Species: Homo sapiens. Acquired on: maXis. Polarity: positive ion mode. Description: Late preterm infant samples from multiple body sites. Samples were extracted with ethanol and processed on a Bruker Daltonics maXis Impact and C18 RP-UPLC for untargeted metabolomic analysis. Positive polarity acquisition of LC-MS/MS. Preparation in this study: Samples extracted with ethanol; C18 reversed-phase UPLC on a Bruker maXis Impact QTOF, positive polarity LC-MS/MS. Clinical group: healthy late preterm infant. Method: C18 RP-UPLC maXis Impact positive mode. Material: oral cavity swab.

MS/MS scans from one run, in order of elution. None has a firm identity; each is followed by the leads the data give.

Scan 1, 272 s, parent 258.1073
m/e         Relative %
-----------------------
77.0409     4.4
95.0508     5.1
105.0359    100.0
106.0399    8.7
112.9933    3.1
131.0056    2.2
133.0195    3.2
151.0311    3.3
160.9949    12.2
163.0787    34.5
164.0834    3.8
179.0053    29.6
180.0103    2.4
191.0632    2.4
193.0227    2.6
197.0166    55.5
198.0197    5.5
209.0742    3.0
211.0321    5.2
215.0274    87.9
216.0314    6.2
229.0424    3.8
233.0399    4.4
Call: Probably not a sample metabolite as such: calcium adduct ion, CaC10H20NO4+.

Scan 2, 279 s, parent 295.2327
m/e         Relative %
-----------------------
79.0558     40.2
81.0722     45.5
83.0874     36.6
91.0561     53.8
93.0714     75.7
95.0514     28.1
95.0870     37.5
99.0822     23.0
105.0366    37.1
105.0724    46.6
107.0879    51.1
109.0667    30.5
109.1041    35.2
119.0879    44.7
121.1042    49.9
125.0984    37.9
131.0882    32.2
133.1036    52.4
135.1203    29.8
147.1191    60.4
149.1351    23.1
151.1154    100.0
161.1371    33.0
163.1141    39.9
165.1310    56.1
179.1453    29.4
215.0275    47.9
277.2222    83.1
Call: Neutral losses: H2O to 277.2222. Low-mass fragments fit 95.0870 C7H11+, 93.0714 C7H9+, 79.0558 C6H7+.

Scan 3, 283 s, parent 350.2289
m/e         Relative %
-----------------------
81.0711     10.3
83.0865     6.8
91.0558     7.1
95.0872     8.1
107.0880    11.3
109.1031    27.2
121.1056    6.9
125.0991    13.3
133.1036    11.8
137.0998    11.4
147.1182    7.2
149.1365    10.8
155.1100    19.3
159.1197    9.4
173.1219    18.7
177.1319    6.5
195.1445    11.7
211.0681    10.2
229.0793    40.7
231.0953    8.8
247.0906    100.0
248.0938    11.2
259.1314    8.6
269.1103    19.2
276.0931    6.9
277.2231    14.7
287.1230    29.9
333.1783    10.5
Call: Low-mass fragments fit 147.1182 C11H15+, 91.0558 C7H7+, 83.0865 C6H11+, 81.0711 C6H9+.

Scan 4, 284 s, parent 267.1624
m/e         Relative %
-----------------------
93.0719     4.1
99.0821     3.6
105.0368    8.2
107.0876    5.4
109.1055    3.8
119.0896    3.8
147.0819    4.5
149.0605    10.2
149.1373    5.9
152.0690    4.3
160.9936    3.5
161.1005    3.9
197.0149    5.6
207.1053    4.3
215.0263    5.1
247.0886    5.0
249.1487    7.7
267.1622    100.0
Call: Tentative composition C15H23O4+. This scan alone may not settle the call.

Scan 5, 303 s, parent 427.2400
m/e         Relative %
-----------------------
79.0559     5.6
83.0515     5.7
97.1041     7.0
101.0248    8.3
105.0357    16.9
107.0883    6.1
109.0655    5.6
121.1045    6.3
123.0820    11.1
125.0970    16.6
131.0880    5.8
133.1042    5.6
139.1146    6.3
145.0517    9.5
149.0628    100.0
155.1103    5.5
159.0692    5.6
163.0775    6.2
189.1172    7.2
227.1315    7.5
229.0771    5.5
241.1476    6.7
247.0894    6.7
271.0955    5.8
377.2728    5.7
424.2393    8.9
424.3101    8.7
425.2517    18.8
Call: Low-mass fragments fit 123.0820 C8H11O+.

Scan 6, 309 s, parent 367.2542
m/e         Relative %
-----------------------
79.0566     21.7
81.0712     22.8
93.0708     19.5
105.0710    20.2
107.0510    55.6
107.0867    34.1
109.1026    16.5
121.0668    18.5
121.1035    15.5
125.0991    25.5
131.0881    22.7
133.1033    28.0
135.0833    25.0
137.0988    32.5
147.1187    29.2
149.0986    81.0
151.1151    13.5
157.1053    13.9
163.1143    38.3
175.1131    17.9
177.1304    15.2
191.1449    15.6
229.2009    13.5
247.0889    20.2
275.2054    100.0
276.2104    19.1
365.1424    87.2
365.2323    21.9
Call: Low-mass fragments fit 147.1187 C11H15+, 109.1026 C8H13+, 107.0867 C8H11+, 105.0710 C8H9+, 93.0708 C7H9+, 81.0712 C6H9+.

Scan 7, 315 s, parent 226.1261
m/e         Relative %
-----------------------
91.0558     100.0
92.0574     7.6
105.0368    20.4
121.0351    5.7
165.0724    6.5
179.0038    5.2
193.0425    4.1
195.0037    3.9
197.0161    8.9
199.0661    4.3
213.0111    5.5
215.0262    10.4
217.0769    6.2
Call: Tentative formulas, best first: C12H20NOS+ (score 0.10, explains 35%). Low-mass fragments fit 91.0558 C7H7+. Often a marker: 91.0558 (benzyl or tropylium); isomers are possible.

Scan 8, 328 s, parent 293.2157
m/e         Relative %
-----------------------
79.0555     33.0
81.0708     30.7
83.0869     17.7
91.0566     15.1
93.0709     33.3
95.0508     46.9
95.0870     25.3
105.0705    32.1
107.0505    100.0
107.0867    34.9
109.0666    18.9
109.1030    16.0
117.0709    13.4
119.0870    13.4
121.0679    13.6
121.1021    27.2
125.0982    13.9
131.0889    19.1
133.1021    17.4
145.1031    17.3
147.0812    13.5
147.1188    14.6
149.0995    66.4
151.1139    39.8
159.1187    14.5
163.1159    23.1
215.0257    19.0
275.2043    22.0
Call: Tentative formulas, best first: C15H33O3S+ (score 0.20, explains 83%). Neutral losses: H2O to 275.2043. Low-mass fragments fit 93.0709 C7H9+, 83.0869 C6H11+, 81.0708 C6H9+, 79.0555 C6H7+.

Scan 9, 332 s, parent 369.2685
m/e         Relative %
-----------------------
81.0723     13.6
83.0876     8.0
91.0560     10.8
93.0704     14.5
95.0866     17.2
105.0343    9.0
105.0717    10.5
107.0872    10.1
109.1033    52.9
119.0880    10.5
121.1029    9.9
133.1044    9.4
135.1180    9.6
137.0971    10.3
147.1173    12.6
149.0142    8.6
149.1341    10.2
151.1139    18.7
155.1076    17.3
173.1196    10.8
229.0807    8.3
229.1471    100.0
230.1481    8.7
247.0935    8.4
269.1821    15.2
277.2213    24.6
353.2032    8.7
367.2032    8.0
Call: Low-mass fragments fit 149.1341 C11H17+, 147.1173 C11H15+, 135.1180 C10H15+, 121.1029 C9H13+, 107.0872 C8H11+, 95.0866 C7H11+, 93.0704 C7H9+.

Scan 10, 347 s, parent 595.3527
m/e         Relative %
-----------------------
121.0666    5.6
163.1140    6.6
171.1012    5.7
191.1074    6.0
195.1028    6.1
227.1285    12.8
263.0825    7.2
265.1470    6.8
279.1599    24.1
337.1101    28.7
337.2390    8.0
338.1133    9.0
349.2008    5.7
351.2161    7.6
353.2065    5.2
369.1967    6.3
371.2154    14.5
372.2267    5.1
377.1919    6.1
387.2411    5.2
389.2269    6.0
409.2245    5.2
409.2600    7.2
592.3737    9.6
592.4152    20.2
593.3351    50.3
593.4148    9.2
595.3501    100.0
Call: No confident match or formula.

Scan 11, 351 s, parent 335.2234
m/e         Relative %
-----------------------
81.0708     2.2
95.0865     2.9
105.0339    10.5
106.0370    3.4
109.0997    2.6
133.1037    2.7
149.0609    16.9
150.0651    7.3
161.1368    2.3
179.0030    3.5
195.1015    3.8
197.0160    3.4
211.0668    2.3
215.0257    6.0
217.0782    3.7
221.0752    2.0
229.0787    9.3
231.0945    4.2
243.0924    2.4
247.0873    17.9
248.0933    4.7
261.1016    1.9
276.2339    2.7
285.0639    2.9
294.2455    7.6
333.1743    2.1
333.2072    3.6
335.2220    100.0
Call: Tentative composition C18H32NaO4+. This spectrum alone may not be enough to confirm it.

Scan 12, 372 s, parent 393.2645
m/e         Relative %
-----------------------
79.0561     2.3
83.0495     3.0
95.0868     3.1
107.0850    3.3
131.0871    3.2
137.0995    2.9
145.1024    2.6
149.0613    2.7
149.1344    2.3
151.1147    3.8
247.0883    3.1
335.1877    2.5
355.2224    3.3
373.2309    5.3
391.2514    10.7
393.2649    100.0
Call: Low-mass fragments fit 145.1024 C11H13+, 131.0871 C10H11+, 95.0868 C7H11+.

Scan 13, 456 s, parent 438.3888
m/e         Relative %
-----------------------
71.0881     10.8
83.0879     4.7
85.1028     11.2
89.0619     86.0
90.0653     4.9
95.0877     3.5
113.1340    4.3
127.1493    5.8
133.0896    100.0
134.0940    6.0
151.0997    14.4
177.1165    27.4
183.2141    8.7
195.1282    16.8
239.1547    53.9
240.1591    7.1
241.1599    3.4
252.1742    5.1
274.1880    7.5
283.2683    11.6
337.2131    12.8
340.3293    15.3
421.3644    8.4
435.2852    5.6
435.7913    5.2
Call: Low-mass fragments fit 127.1493 C9H19+, 85.1028 C6H13+.

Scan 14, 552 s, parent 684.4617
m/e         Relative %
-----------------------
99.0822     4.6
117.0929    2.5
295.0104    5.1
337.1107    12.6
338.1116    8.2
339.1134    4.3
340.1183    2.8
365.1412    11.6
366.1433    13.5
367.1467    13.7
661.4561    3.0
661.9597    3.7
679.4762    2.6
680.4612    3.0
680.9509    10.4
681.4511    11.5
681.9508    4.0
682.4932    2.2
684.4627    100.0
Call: Tentative formulas, best first: C37H67NO8P+ (score 0.21, explains 53%).

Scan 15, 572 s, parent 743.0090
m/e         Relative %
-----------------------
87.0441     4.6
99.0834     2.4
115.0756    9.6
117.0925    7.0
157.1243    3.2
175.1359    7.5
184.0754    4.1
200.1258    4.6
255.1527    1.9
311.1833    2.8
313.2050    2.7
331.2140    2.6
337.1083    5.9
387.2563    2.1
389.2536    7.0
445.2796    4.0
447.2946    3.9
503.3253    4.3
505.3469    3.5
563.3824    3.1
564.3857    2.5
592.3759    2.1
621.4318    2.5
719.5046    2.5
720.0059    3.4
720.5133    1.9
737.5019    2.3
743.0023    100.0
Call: Low-mass fragments fit 117.0925 C6H13O2+, 87.0441 C4H7O2+.

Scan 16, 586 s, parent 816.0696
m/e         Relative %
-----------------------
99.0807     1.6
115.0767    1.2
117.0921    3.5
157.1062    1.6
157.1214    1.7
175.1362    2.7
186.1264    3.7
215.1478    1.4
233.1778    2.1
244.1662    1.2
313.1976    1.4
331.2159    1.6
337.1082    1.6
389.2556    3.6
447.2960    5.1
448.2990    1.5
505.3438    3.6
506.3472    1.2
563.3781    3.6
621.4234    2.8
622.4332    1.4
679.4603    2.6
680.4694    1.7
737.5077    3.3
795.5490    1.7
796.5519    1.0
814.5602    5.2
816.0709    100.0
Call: Low-mass fragments fit 117.0921 C6H13O2+, 115.0767 C6H11O2+.

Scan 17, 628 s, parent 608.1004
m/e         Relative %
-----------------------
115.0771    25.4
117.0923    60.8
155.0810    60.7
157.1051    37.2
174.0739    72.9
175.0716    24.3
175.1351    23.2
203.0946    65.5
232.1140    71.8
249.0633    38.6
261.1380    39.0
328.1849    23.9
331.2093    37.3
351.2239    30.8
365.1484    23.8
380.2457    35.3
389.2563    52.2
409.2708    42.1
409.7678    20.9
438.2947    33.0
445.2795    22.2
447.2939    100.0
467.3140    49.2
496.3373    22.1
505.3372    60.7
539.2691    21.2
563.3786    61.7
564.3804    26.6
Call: Low-mass fragments fit 117.0923 C6H13O2+, 115.0771 C6H11O2+.
